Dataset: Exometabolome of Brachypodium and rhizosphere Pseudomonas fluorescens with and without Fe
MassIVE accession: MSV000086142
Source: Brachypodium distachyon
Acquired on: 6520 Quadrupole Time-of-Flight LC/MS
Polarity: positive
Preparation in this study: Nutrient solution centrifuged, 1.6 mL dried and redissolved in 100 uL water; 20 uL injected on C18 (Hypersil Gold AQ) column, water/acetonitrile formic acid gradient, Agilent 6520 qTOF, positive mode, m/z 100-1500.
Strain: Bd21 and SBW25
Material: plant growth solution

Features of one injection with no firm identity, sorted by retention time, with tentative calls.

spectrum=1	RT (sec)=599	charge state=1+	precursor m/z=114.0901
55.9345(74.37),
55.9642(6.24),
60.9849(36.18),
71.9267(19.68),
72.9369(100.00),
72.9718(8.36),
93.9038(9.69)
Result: Reads as inorganic or metal-containing ion. Estimated probability 0.80.

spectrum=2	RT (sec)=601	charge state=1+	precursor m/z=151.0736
52.0266(12.70),
56.9646(12.56),
65.0380(100.00) = C5H5+ loss of C4H6O2,
65.0723(5.11),
65.0836(7.90),
66.0418(12.74),
77.0374(18.60) = C6H5+ loss of C3H6O2,
79.0533(12.37) = C6H7+ loss of C3H4O2,
91.0511(13.40),
94.0682(13.29)
Result: Likely formula C9H10O2 ([M+H]+, ion C9H11O2+). A better scan would help confirm this. Estimated probability 0.86.

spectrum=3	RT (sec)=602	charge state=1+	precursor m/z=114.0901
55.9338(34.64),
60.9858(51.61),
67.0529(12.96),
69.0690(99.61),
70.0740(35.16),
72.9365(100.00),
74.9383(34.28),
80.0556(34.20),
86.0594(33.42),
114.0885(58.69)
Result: Mass differences fit C2H4 to 86.0594, CH3NO to 69.0690. Fragments with one fitting formula: 86.0594 C4H8NO+, 69.0690 C5H9+, 67.0529 C5H7+.

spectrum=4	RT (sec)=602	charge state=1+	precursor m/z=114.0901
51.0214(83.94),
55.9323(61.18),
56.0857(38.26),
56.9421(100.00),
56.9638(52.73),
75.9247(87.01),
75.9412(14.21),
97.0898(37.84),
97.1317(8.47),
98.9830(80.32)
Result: Ion formula probably C6H12NO+. A better scan would help confirm this. Some main peaks are unassigned, so the spectrum may be mixed.

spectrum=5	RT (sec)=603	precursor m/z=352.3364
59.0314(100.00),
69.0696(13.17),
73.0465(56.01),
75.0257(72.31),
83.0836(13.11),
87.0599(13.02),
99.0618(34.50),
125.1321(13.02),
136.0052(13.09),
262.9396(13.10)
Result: Fragments with one fitting formula: 125.1321 C9H17+, 69.0696 C5H9+.

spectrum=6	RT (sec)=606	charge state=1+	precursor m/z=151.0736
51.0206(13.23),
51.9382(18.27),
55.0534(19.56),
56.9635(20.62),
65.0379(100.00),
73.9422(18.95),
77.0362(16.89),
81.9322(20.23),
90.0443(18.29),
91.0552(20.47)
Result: Likely formula C9H10O2 ([M+H]+, ion C9H11O2+).

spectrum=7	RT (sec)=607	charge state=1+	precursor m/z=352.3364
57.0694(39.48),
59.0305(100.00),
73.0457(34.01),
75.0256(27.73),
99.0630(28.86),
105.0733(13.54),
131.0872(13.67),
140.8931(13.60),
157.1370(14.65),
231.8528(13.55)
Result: Fragments with one fitting formula: 57.0694 C4H9+.

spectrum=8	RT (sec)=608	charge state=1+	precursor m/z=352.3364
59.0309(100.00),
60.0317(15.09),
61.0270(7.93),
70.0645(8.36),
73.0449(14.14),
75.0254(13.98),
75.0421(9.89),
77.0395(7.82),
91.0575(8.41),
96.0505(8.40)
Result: Fragments with one fitting formula: 70.0645 C4H8N+, 61.0270 C2H5O2+.

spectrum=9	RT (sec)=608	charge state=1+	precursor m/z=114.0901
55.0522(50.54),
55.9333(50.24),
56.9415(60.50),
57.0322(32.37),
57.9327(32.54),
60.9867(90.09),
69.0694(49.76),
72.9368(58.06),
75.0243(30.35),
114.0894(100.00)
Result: Likely formula C6H11NO ([M+H]+, ion C6H12NO+). Some main peaks are unassigned, so the spectrum may be mixed.

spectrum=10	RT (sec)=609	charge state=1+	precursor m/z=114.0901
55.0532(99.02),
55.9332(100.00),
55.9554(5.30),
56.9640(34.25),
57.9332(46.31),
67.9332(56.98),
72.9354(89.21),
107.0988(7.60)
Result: The ion is C6H12NO+. A better scan would help confirm this. Some main peaks are unassigned, so the spectrum may be mixed.

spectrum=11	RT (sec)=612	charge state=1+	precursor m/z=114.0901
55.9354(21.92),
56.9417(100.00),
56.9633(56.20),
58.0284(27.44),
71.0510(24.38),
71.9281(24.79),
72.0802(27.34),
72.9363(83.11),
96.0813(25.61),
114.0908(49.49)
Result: Likely formula C6H11NO ([M+H]+, ion C6H12NO+). Some main peaks are unassigned, so the spectrum may be mixed.

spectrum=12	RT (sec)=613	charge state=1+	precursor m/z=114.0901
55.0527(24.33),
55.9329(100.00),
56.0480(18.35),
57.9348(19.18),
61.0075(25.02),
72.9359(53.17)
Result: Reads as inorganic or metal-containing ion. Estimated probability 0.80.

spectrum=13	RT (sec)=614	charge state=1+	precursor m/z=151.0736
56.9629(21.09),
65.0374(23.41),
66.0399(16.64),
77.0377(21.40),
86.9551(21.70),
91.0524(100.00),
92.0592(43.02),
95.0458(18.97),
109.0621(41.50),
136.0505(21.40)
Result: Likely formula C9H10O2 ([M+H]+, ion C9H11O2+). Some main peaks are unassigned, so the spectrum may be mixed.

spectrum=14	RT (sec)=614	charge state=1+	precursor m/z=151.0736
51.0221(23.93) = C4H3+ loss of C5H8O2,
53.0376(61.96) = C4H5+ loss of C5H6O2,
65.0380(100.00) = C5H5+ loss of C4H6O2,
65.0715(23.38),
66.0173(16.11),
66.9498(23.34),
77.0386(41.19) = C6H5+ loss of C3H6O2,
89.0374(23.77) = C7H5+ loss of C2H6O2,
91.0550(99.41),
116.9295(23.99)
Result: Likely formula C9H10O2 ([M+H]+, ion C9H11O2+). A better scan would help confirm this. Estimated probability 0.84.

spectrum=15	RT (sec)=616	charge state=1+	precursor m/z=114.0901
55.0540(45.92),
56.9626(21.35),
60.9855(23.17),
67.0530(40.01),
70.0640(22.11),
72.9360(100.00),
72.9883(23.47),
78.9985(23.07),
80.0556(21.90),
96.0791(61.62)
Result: Likely formula C6H11NO ([M+H]+, ion C6H12NO+). Some main peaks are unassigned, so the spectrum may be mixed.

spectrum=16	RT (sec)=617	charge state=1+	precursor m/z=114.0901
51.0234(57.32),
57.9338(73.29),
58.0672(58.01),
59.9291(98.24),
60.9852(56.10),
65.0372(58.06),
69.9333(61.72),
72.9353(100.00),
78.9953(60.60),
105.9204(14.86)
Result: Ion formula probably C6H12NO+. A better scan would help confirm this. Some main peaks are unassigned, so the spectrum may be mixed.

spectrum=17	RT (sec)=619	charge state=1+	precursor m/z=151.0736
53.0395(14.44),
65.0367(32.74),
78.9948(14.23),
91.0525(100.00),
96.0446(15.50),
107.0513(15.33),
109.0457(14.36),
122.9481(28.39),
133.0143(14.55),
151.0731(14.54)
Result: Likely formula C9H10O2 ([M+H]+, ion C9H11O2+). Some main peaks are unassigned, so the spectrum may be mixed.

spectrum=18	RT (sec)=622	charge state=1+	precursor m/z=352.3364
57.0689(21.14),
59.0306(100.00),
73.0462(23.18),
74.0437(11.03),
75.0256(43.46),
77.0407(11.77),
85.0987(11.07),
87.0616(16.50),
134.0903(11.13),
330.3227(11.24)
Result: Fragments with one fitting formula: 57.0689 C4H9+.

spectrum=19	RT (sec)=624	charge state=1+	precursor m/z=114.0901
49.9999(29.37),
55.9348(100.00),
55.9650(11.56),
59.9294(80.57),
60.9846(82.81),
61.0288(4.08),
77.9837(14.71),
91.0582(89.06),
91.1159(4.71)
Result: Ion formula probably C6H12NO+. Some main peaks are unassigned, so the spectrum may be mixed.

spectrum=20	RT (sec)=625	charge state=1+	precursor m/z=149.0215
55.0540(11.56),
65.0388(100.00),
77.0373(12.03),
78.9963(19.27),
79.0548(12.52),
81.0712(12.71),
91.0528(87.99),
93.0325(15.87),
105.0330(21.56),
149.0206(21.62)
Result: Ion formula probably C8H5O3+. Some main peaks are unassigned, so the spectrum may be mixed.

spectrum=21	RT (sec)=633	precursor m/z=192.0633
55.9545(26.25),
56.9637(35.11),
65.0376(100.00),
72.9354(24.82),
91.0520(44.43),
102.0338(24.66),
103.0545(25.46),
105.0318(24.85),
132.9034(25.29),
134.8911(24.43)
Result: Ion formula probably C10H10NO3+. A better scan would help confirm this. Some main peaks are unassigned, so the spectrum may be mixed.

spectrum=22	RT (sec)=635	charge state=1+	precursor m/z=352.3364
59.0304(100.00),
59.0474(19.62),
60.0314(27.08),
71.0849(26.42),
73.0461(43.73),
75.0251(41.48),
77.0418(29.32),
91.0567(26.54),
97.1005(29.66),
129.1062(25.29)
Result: Fragments with one fitting formula: 97.1005 C7H13+, 71.0849 C5H11+.

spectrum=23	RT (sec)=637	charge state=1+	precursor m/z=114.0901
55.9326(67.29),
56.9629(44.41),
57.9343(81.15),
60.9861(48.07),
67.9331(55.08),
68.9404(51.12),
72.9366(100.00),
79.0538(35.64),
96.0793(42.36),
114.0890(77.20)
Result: Likely formula C6H11NO ([M+H]+, ion C6H12NO+). Some main peaks are unassigned, so the spectrum may be mixed.

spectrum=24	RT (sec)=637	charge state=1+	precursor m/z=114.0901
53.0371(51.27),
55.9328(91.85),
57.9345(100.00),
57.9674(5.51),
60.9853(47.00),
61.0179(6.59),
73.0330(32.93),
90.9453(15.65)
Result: Reads as inorganic or metal-containing ion. Estimated probability 0.80.

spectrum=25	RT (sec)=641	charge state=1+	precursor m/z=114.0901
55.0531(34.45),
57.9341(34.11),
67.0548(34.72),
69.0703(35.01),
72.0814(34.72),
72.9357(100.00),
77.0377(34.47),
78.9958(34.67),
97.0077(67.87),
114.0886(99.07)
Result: Fragments with one fitting formula: 69.0703 C5H9+, 55.0531 C4H7+.

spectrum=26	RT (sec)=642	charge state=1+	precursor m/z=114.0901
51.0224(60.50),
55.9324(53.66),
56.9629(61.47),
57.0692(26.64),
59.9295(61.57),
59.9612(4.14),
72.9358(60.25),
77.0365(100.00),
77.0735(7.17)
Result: Ion formula probably C6H12NO+. A better scan would help confirm this. Some main peaks are unassigned, so the spectrum may be mixed.

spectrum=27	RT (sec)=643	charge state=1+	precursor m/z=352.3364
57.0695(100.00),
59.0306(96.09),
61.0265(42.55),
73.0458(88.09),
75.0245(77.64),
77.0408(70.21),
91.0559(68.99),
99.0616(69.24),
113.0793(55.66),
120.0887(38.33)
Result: Fragments with one fitting formula: 57.0695 C4H9+.

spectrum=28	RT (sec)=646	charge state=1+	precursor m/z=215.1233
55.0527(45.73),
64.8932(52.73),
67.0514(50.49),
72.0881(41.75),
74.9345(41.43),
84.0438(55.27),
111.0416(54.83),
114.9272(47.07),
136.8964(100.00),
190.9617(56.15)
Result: Unknown.

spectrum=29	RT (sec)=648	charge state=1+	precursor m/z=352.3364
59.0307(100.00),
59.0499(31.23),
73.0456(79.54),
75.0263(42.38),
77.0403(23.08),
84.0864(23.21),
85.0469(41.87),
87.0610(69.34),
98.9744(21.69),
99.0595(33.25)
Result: Unknown.

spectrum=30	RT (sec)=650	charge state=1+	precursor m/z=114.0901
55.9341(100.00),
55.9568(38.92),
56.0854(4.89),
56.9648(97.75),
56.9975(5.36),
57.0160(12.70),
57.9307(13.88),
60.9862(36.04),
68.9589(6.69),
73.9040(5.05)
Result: Reads as inorganic or metal-containing ion. Estimated probability 0.80.
